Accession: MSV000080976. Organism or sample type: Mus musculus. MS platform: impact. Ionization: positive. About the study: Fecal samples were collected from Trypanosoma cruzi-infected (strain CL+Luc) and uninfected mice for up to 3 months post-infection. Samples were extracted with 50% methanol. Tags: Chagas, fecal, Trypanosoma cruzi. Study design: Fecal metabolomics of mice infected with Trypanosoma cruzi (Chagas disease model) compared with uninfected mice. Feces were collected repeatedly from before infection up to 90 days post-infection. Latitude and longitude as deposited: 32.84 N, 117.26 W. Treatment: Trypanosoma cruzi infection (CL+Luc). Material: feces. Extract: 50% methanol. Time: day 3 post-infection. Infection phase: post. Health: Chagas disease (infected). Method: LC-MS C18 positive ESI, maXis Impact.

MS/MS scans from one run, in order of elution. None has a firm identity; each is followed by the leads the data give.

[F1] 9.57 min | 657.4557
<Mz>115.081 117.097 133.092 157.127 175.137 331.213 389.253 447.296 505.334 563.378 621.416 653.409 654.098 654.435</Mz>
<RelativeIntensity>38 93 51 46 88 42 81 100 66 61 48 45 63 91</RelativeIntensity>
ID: Best ion formula, uncertain: C34H66NaO10+. The call may need more than this one scan.

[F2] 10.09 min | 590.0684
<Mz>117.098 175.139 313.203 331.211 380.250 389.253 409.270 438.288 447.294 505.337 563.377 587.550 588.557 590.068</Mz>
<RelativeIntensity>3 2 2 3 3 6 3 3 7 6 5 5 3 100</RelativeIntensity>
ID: Reads as inorganic or metal-containing ion. This scan alone may not settle the call. (p = 0.78)

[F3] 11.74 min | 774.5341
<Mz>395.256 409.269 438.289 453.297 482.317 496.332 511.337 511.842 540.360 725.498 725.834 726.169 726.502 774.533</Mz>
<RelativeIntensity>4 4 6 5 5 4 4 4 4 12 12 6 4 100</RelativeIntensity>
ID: Unassigned.

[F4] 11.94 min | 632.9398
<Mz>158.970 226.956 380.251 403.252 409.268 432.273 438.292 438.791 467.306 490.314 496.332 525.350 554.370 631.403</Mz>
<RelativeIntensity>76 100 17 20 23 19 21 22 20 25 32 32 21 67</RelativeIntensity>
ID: Reads as inorganic or metal-containing ion. This scan alone may not settle the call. (p = 0.70)

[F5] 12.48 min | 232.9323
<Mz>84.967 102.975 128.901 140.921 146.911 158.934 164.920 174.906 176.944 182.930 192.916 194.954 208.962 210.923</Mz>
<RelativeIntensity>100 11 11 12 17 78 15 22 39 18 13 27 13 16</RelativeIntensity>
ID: Reads as inorganic or metal-containing ion. (p = 0.80)
